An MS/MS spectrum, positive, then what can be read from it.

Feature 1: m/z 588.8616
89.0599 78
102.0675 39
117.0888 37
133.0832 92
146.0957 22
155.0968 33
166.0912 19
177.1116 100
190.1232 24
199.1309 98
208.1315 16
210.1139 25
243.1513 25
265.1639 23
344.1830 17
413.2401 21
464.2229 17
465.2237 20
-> By mass alone: 146.0957 C10H12N+, 89.0599 C4H9O2+. Often a marker: 89.0599 (polyethylene glycol unit); isomers are possible. RT = 4.1 min

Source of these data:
Organism: Homo sapiens
Acquired on: maXis
Study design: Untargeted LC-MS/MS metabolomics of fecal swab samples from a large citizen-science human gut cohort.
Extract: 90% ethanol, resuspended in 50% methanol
Clinical group: unhealthy (not otherwise specified)
Material: feces
Study: AmericanGut3K dataset
